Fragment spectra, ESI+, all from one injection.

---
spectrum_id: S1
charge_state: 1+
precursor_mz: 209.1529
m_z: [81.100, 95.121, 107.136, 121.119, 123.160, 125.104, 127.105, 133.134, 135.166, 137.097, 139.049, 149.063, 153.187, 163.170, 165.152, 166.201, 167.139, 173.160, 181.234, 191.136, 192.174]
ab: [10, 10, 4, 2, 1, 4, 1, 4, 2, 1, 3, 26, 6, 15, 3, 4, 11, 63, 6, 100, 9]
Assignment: Ion formula C13H21O2+; adduct and structure open. A better scan would help confirm this. Much of the strong signal is not assigned to this ion. Retention time: 1718 s.

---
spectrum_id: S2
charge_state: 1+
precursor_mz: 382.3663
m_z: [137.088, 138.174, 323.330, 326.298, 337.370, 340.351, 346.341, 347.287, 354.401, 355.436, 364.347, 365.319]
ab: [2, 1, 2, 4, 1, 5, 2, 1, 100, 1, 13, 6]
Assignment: Ion formula probably C24H48NO2+. A better scan would help confirm this. Much of the strong signal is not assigned to this ion. Retention time: 1697 s.

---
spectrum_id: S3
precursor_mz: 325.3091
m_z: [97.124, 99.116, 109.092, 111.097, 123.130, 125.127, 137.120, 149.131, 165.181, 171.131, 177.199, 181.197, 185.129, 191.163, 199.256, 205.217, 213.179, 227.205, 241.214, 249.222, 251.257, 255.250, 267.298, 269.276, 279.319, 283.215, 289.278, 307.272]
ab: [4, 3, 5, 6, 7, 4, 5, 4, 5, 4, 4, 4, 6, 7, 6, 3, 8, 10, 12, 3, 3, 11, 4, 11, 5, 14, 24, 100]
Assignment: Ion formula C21H41O2+; adduct and structure open. A better scan would help confirm this. Much of the strong signal is not assigned to this ion. Retention time: 1707 s.

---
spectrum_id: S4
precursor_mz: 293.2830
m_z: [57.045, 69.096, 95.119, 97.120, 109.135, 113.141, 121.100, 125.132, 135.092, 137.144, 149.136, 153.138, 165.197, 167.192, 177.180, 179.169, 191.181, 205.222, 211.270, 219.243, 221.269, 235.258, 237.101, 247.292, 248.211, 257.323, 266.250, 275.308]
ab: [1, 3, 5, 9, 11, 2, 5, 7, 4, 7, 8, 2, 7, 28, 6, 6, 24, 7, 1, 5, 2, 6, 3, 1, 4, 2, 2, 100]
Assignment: Ion formula C20H37O+; adduct and structure open. A better scan would help confirm this. Much of the strong signal is not assigned to this ion. Retention time: 1713 s.

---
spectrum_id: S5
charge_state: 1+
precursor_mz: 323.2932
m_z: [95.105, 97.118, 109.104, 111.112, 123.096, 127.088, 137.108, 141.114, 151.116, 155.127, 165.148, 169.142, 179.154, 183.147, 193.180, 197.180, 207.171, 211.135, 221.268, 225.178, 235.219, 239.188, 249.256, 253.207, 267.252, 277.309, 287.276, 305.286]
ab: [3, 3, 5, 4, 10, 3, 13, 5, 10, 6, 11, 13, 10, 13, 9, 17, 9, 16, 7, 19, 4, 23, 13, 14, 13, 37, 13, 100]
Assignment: Ion formula probably C21H39O2+. Much of the strong signal is not assigned to this ion. Retention time: 1671 s.

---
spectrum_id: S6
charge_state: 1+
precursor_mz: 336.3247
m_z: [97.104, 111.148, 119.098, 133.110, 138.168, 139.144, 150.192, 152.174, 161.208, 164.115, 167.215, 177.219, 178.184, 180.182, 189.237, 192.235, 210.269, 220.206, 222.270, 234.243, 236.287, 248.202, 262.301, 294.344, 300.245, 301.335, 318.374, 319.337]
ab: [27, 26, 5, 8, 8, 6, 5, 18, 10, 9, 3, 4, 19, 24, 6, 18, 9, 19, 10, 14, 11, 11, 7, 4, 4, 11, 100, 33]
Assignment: Ion formula probably C22H42NO+. A better scan would help confirm this. Much of the strong signal is not assigned to this ion. Retention time: 1712 s.

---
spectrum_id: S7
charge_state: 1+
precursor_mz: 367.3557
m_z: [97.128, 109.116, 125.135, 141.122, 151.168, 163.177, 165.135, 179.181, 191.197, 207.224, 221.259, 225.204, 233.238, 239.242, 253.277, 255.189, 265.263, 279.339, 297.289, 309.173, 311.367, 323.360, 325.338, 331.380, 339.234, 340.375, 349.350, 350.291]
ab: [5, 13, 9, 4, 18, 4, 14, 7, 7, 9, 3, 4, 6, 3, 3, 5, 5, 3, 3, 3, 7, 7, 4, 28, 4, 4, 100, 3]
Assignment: Ion formula probably C24H47O2+. Retention time: 1685 s.

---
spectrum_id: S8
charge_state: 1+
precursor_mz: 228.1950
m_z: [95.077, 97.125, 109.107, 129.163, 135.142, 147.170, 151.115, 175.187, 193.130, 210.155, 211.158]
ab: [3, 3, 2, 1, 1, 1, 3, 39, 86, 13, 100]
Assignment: Ion formula probably C13H26NO2+. Much of the strong signal is not assigned to this ion. Retention time: 1684 s.

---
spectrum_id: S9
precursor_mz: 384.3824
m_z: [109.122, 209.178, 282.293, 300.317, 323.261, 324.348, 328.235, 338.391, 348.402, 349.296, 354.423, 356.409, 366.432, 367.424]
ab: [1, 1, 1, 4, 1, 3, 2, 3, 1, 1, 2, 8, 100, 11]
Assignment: Ion formula C24H50NO2+; adduct and structure open. Much of the strong signal is not assigned to this ion. Retention time: 1666 s.

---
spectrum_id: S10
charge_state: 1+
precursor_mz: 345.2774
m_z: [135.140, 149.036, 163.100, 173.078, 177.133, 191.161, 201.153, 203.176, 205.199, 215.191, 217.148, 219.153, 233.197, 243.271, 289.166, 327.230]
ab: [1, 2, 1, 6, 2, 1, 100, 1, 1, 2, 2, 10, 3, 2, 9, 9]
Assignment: Ion formula C23H37O2+; adduct and structure open. A better scan would help confirm this. Much of the strong signal is not assigned to this ion. Retention time: 1706 s.

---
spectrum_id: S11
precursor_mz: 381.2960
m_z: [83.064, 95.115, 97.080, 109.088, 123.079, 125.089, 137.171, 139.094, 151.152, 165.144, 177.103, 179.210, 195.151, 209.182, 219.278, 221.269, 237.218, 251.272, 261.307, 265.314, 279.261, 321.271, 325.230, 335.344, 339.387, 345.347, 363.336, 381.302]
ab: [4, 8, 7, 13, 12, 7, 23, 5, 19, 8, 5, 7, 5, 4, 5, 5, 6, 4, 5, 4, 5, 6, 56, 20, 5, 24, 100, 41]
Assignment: Ion formula probably C21H42NaO4+. A better scan would help confirm this. Much of the strong signal is not assigned to this ion. Retention time: 1699 s.

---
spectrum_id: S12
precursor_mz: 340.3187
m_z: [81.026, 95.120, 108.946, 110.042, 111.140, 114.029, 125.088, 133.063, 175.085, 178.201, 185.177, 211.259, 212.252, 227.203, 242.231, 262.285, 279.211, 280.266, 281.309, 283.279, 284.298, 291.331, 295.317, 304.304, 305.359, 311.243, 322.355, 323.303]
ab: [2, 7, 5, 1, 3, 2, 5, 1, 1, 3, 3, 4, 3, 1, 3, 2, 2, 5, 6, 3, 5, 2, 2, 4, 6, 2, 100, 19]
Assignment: Ion formula C21H42NO2+; adduct and structure open. A better scan would help confirm this. Much of the strong signal is not assigned to this ion. Retention time: 1693 s.

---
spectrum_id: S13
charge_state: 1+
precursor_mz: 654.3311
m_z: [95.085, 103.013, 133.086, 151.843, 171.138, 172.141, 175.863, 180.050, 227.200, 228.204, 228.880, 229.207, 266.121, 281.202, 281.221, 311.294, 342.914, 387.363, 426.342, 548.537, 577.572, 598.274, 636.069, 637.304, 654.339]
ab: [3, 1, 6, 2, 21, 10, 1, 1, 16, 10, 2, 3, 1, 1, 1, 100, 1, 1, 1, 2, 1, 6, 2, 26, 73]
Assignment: Neutral losses: NH3 to 637.304. Low-mass fragments fit 133.086 C6H13O3+. Retention time: 1690 s.

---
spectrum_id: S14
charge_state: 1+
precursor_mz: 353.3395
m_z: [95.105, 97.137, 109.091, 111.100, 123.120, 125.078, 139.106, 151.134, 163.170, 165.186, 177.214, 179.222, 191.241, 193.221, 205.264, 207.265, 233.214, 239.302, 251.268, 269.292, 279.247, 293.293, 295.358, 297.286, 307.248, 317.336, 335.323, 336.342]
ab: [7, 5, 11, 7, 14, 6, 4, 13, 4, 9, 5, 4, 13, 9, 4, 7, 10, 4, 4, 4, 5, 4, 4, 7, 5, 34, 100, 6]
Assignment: Ion formula C23H45O2+; adduct and structure open. A better scan would help confirm this. Much of the strong signal is not assigned to this ion. Retention time: 1694 s.

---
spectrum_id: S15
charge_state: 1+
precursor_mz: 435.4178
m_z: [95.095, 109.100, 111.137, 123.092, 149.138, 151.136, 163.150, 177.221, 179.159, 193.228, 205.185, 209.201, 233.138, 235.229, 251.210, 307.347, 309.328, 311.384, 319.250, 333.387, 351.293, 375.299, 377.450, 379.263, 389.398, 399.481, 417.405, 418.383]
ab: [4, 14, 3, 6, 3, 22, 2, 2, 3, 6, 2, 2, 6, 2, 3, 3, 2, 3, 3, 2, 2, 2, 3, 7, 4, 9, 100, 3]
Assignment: Ion formula probably C29H55O2+. A better scan would help confirm this. Retention time: 1701 s.

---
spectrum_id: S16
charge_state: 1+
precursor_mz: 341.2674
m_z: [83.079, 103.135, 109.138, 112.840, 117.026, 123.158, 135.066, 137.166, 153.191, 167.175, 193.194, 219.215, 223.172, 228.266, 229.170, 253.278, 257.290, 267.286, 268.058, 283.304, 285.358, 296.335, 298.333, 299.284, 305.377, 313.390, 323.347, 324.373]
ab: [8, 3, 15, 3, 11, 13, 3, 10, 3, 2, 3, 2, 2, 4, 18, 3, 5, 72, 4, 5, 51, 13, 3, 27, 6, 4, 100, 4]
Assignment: Ion formula C20H37O4+; adduct and structure open. A better scan would help confirm this. Much of the strong signal is not assigned to this ion. Retention time: 1673 s.

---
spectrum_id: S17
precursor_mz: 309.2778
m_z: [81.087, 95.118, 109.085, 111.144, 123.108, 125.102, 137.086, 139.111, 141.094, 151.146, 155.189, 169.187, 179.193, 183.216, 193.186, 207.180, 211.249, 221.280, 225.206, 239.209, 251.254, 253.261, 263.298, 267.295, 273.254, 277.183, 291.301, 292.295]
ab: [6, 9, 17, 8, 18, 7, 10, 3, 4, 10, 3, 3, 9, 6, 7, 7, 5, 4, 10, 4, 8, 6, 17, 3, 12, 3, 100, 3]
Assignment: Ion formula probably C20H37O2+. Much of the strong signal is not assigned to this ion. Retention time: 1660 s.

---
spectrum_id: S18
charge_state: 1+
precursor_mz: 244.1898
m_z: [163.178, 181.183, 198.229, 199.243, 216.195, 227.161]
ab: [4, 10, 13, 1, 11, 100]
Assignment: Ion formula C13H26NO3+; adduct and structure open. Retention time: 1652 s.

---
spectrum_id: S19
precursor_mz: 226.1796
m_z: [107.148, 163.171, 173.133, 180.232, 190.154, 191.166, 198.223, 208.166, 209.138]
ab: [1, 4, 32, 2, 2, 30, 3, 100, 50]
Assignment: Ion formula probably C13H24NO2+. A better scan would help confirm this. Retention time: 1711 s.

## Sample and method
Source: Homo sapiens
Instrument: LTQ Orbitrap Velos
Sample metadata: material: primary human microvascular endothelial cells; extract: MPLEx chloroform phase (lipids); treatment: mock infection; time: 0 h; method: lipidomics, positive mode, HSS T3 column, LTQ Orbitrap Velos
Data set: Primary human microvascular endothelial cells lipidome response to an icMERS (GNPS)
